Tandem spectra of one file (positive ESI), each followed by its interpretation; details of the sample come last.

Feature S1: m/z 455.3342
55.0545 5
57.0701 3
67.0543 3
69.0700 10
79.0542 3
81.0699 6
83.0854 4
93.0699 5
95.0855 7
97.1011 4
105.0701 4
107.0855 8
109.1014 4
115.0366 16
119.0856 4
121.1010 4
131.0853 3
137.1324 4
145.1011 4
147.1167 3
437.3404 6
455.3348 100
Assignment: Candidate ion formulas, none certain: C24H48NaO6+ 0.08. Low-mass fragments fit 147.1167 C11H15+, 145.1011 C11H13+, 137.1324 C10H17+, 131.0853 C10H11+, 121.1010 C9H13+, 119.0856 C9H11+, 109.1014 C8H13+, 107.0855 C8H11+, 105.0701 C8H9+, 97.1011 C7H13+, 95.0855 C7H11+, 93.0699 C7H9+, 83.0854 C6H11+, 81.0699 C6H9+, 79.0542 C6H7+, 69.0700 C5H9+, 67.0543 C5H7+, 57.0701 C4H9+, 55.0545 C4H7+. Eluted at 8.3 min.

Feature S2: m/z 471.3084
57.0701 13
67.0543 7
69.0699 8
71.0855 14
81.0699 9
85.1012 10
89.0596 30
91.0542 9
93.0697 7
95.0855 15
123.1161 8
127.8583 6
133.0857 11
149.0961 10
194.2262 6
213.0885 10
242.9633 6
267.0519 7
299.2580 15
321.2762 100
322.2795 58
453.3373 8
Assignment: Ion formula probably C24H48KO6+. This ion alone may not settle the call. Eluted at 8.4 min.

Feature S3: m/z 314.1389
184.1118 8 C13H14N+
212.1071 13 C14H14NO+
268.0966 100 C16H14NO3+ loss of C2H6O
286.1080 13 C16H16NO4+ loss of C2H4
Assignment: [M+H]+ of C18H19NO4; best candidate, uncertain: Coumarin 314, CCOC(=O)c1cc2cc3c4c(c2oc1=O)CCCN4CCC3. Estimated probability 0.52. Eluted at 8.4 min.
Ranked candidates for C18H19NO4 [M+H]+: Coumarin 314, CCOC(=O)c1cc2cc3c4c(c2oc1=O)CCCN4CCC3 0.52; none of these 0.48

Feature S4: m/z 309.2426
53.0389 10 C4H5+
55.0545 20 C4H7+
67.0543 37 C5H7+
69.0699 29 C5H9+
79.0542 28 C6H7+
81.0335 41 C5H5O+
81.0699 38 C6H9+
83.0491 11 C5H7O+
91.0541 14 C7H7+
93.0699 29 C7H9+
95.0492 25 C6H7O+
95.0856 15 C7H11+
105.0699 14 C8H9+
107.0855 17 C8H11+
109.1012 13 C8H13+
121.1013 10 C9H13+
133.1012 13 C10H13+
135.1168 8 C10H15+
147.1165 10 C11H15+
151.1117 28 C10H15O+
203.1278 11
277.2159 100 C18H29O2+ loss of CH4O
Assignment: Tentatively the lipid FA 18:3;O methyl ester (C19H32O3, [M+H]+). Estimated probability 0.63. Eluted at 8.4 min.

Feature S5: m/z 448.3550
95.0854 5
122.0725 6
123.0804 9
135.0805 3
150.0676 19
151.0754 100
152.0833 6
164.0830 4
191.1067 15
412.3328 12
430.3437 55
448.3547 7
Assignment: Candidate ion formulas, none certain: C26H46N3O3+ 0.60. The first would be C26H45N3O3 as [M+H]+. If C26H46N3O3+: assigned ions: 430.3437 C26H44N3O2+, 412.3328 C26H42N3O+, 191.1067 C12H15O2+, 151.0754 C9H11O2+, 123.0804 C8H11O+, 95.0854 C7H11+. Neutral losses: H2O to 430.3437, 2 H2O to 412.3328. Eluted at 8.4 min.

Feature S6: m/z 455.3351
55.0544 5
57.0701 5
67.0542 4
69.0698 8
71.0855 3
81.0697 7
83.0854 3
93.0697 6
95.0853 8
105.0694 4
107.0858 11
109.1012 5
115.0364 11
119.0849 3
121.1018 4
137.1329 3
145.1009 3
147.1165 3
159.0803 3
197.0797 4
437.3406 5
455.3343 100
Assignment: Low-mass fragments fit 147.1165 C11H15+, 145.1009 C11H13+, 137.1329 C10H17+, 121.1018 C9H13+, 119.0849 C9H11+, 109.1012 C8H13+, 107.0858 C8H11+, 105.0694 C8H9+, 95.0853 C7H11+, 93.0697 C7H9+, 83.0854 C6H11+, 81.0697 C6H9+, 71.0855 C5H11+, 69.0698 C5H9+, 67.0542 C5H7+, 57.0701 C4H9+, 55.0544 C4H7+. Eluted at 8.4 min.

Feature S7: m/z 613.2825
55.0545 9 C4H7+
93.0698 9 C7H9+
95.0854 17 C7H11+
105.0700 11 C8H9+
107.0857 13 C8H11+
126.0219 73 C2H8NO3S+
131.0853 9 C10H11+
145.1014 9 C11H13+
157.1015 13 C12H13+
159.1170 10 C12H15+
185.1317 9 C14H17+
199.1482 15 C15H19+
208.0647 11 C7H14NO4S+
209.1325 20
213.1634 11 C16H21+
227.1427 13 C16H19O+
319.2407 24 C16H35N2O2S+
337.2531 26
462.2662 100
480.2773 53
498.2882 46
516.2991 13 C26H46NO7S+ loss of H3NO3S
Assignment: [M+NH4]+ of C26H45NO10S2; a weak lead is 3-Sulfocholyltaurine, CC(CCC(=O)NCCS(=O)(=O)O)C1CCC2C3C(O)CC4CC(OS(=O)(=O)O)CCC4(C)C3CC(O)C12C or something close to it. Likely class: Steroids and steroid derivatives. Estimated probability 0.52. Eluted at 8.4 min.
Ranked candidates for C26H45NO10S2 [M+NH4]+: 3-Sulfocholyltaurine, CC(CCC(=O)NCCS(=O)(=O)O)C1CCC2C3C(O)CC4CC(OS(=O)(=O)O)CCC4(C)C3CC(O)C12C 0.26; CC(CCC(=O)NCCS(=O)(=O)O)C1CCC2C3C(OS(=O)(=O)O)CC4CC(O)CCC4(C)C3CC(O)C12C 0.16; none of these 0.58

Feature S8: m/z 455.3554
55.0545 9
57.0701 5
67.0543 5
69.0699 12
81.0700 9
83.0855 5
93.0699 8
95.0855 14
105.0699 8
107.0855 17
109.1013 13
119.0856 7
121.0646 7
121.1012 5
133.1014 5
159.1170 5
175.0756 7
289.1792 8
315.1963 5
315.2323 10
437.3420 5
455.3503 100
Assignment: Candidate ion formulas, none certain: C27H51O3S+ 0.40. Low-mass fragments fit 159.1170 C12H15+, 133.1014 C10H13+, 121.1012 C9H13+, 121.0646 C8H9O+, 119.0856 C9H11+, 109.1013 C8H13+, 107.0855 C8H11+, 105.0699 C8H9+, 95.0855 C7H11+, 93.0699 C7H9+, 83.0855 C6H11+, 81.0700 C6H9+, 69.0699 C5H9+, 67.0543 C5H7+, 57.0701 C4H9+, 55.0545 C4H7+. Eluted at 8.4 min.

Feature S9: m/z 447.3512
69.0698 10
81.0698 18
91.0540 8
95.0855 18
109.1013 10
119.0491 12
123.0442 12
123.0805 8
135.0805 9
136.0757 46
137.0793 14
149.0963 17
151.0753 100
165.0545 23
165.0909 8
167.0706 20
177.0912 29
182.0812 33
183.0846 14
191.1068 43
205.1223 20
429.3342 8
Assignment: Low-mass fragments fit 167.0706 C9H11O3+, 149.0963 C10H13O+, 136.0757 C8H10NO+, 135.0805 C9H11O+, 123.0805 C8H11O+, 123.0442 C7H7O2+, 109.1013 C8H13+, 95.0855 C7H11+, 91.0540 C7H7+, 81.0698 C6H9+, 69.0698 C5H9+. Eluted at 8.4 min.

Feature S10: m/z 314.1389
184.1123 6 C13H14N+
212.1069 12 C14H14NO+
268.0966 100 C16H14NO3+ loss of C2H6O
286.1078 14 C16H16NO4+ loss of C2H4
Assignment: [M+H]+ of C18H19NO4; best candidate, uncertain: Coumarin 314, CCOC(=O)c1cc2cc3c4c(c2oc1=O)CCCN4CCC3. Estimated probability 0.52. Eluted at 8.5 min.
Ranked candidates for C18H19NO4 [M+H]+: Coumarin 314, CCOC(=O)c1cc2cc3c4c(c2oc1=O)CCCN4CCC3 0.52; none of these 0.48

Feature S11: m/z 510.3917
60.0809 11 C3H10N+
71.0729 3
86.0964 28 C5H12N+
104.1070 100 C5H14NO+
124.9998 18 C2H6O4P+
184.0733 15 C5H15NO4P+
510.3908 35 C26H57NO6P+ precursor
Assignment: C26H57NO6P+; most likely C26H56NO6P as [M+H]+. No structure assigned. Estimated probability 0.91. Eluted at 8.5 min.

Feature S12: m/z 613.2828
67.0541 12 C5H7+
81.0699 16 C6H9+
93.0698 15 C7H9+
95.0854 14 C7H11+
105.0699 15 C8H9+
107.0856 10 C8H11+
119.0853 15 C9H11+
126.0219 70 C2H8NO3S+
131.0856 14 C10H11+
145.1012 14 C11H13+
157.1011 14 C12H13+
159.1172 14 C12H15+
199.1485 12 C15H19+
208.0637 12 C7H14NO4S+
209.1331 26 C16H17+
227.1424 12 C16H19O+
319.2420 18
337.2519 40
462.2671 100
480.2798 50
498.2908 42 C23H48NO6S2+
516.2972 13 C26H46NO7S+ loss of H3NO3S
Assignment: The ion is C26H49N2O10S2+. Likely class: Steroids and steroid derivatives. Estimated probability 0.97. Eluted at 8.5 min.

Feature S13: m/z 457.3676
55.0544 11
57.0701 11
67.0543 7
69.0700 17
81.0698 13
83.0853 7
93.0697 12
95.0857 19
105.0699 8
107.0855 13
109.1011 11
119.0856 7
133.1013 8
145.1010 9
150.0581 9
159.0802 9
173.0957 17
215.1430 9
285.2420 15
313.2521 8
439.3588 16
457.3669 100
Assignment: Low-mass fragments fit 145.1010 C11H13+, 133.1013 C10H13+, 119.0856 C9H11+, 109.1011 C8H13+, 107.0855 C8H11+, 105.0699 C8H9+, 95.0857 C7H11+, 93.0697 C7H9+, 83.0853 C6H11+, 81.0698 C6H9+, 69.0700 C5H9+, 67.0543 C5H7+, 57.0701 C4H9+, 55.0544 C4H7+. Eluted at 8.5 min.

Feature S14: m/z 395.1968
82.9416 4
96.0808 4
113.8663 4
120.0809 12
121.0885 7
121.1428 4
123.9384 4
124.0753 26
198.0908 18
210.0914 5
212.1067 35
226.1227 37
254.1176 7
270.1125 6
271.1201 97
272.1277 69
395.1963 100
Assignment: Candidate ion formulas, none certain: C23H27N2O4+ 0.86. The first would be C23H26N2O4 as [M+H]+. If C23H27N2O4+: fragments: 272.1277 C16H18NO3+, 270.1125 C16H16NO3+, 254.1176 C16H16NO2+, 226.1227 C15H16NO+, 212.1067 C14H14NO+, 210.0914 C14H12NO+, 198.0908 C13H12NO+, 124.0753 C7H10NO+, 120.0809 C8H10N+, 96.0808 C6H10N+. Eluted at 8.5 min.

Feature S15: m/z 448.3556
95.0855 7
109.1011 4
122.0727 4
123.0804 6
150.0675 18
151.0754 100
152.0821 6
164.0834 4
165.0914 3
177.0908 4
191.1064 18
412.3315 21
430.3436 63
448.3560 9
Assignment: Candidate ion formulas, none certain: C26H46N3O3+ 0.56. The first would be C26H45N3O3 as [M+H]+. If C26H46N3O3+: assigned ions: 430.3436 C26H44N3O2+, 412.3315 C26H42N3O+, 191.1064 C12H15O2+, 177.0908 C11H13O2+, 152.0821 C7H10N3O+, 151.0754 C9H11O2+, 123.0804 C8H11O+, 95.0855 C7H11+. Neutral losses: H2O to 430.3436. Eluted at 8.5 min.

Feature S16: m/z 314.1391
62.0602 12 C2H8NO+
184.1120 6 C13H14N+
212.1070 12 C14H14NO+
268.0966 100 C16H14NO3+ loss of C2H6O
286.1074 12 C16H16NO4+ loss of C2H4
Assignment: [M+H]+ of C18H19NO4; best candidate, uncertain: Coumarin 314, CCOC(=O)c1cc2cc3c4c(c2oc1=O)CCCN4CCC3. Estimated probability 0.52. Eluted at 8.5 min.
Ranked candidates for C18H19NO4 [M+H]+: Coumarin 314, CCOC(=O)c1cc2cc3c4c(c2oc1=O)CCCN4CCC3 0.52; none of these 0.48

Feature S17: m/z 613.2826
81.0698 21 C6H9+
95.0856 16 C7H11+
105.0700 12 C8H9+
107.0856 18 C8H11+
119.0853 19 C9H11+
126.0220 100 C2H8NO3S+
145.1014 14 C11H13+
157.1013 12 C12H13+
159.1168 13 C12H15+
185.1331 14 C14H17+
199.1483 17 C15H19+
208.0637 14 C7H14NO4S+
209.1320 33
211.1482 14 C16H19+
227.1432 18 C16H19O+
227.1794 14 C17H23+
319.2415 26
337.2502 30
462.2674 95
480.2776 60
498.2884 52
516.2994 18 C26H46NO7S+ loss of H3NO3S
Assignment: [M+NH4]+ of C26H45NO10S2; a weak lead is 3-Sulfocholyltaurine, CC(CCC(=O)NCCS(=O)(=O)O)C1CCC2C3C(O)CC4CC(OS(=O)(=O)O)CCC4(C)C3CC(O)C12C or something close to it. Estimated probability 0.52. Eluted at 8.5 min.
Ranked candidates for C26H45NO10S2 [M+NH4]+: 3-Sulfocholyltaurine, CC(CCC(=O)NCCS(=O)(=O)O)C1CCC2C3C(O)CC4CC(OS(=O)(=O)O)CCC4(C)C3CC(O)C12C 0.26; CC(CCC(=O)NCCS(=O)(=O)O)C1CCC2C3C(OS(=O)(=O)O)CC4CC(O)CCC4(C)C3CC(O)C12C 0.16; none of these 0.58

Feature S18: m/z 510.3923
60.0810 10 C3H10N+
71.0730 3
86.0964 26 C5H12N+
104.1070 100 C5H14NO+
124.9999 12 C2H6O4P+
184.0733 15 C5H15NO4P+
510.3916 29 C26H57NO6P+ precursor
Assignment: C26H57NO6P+; most likely C26H56NO6P as [M+H]+. No structure assigned. Likely class: Glycerophospholipids. Estimated probability 0.91. Eluted at 8.5 min.

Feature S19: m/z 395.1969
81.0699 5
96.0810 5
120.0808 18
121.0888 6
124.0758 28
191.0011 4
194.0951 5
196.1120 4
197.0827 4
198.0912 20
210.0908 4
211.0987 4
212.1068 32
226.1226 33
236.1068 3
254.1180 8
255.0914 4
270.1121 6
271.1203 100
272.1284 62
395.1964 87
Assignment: Candidate ion formulas, none certain: C23H27N2O4+ 0.86. The first would be C23H26N2O4 as [M+H]+. If C23H27N2O4+: fragments: 272.1284 C16H18NO3+, 270.1121 C16H16NO3+, 254.1180 C16H16NO2+, 226.1226 C15H16NO+, 212.1068 C14H14NO+, 198.0912 C13H12NO+, 124.0758 C7H10NO+, 120.0808 C8H10N+, 96.0810 C6H10N+, 81.0699 C6H9+. Eluted at 8.6 min.

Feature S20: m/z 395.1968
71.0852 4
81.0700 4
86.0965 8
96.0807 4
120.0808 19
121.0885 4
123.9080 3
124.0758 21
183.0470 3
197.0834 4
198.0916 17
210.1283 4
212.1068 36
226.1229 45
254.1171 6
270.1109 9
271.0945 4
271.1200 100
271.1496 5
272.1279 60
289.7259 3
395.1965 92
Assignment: Candidate ion formulas, none certain: C23H27N2O4+ 0.85. The first would be C23H26N2O4 as [M+H]+. If C23H27N2O4+: main product ions: 272.1279 C16H18NO3+, 254.1171 C16H16NO2+, 226.1229 C15H16NO+, 212.1068 C14H14NO+, 198.0916 C13H12NO+, 124.0758 C7H10NO+, 120.0808 C8H10N+, 86.0965 C5H12N+. Eluted at 8.6 min.

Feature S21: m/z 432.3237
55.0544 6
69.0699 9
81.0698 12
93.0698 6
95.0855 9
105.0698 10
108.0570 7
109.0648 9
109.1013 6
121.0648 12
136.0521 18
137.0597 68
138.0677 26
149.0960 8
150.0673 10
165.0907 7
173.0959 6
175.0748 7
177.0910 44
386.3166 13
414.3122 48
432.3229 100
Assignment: Candidate ion formulas, none certain: C25H42N3O3+ 0.66. The first would be C25H41N3O3 as [M+H]+. If C25H42N3O3+: fragment formulas: 414.3122 C25H40N3O2+, 386.3166 C24H40N3O+, 177.0910 C11H13O2+, 175.0748 C11H11O2+, 173.0959 C12H13O+, 165.0907 C10H13O2+, 149.0960 C10H13O+, 137.0597 C8H9O2+, 121.0648 C8H9O+, 109.1013 C8H13+, 109.0648 C7H9O+, 105.0698 C8H9+, 95.0855 C7H11+, 93.0698 C7H9+, 81.0698 C6H9+, 69.0699 C5H9+, 55.0544 C4H7+. Neutral losses: H2O to 414.3122. Eluted at 8.7 min.

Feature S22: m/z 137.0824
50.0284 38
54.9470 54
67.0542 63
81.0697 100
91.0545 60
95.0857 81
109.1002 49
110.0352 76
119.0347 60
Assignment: Ion formula probably C6H9N4+. This scan alone may not settle the call. Eluted at 8.7 min.

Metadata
Organism or sample type: Mus musculus
Mass spectrometer: Q Exactive
Project: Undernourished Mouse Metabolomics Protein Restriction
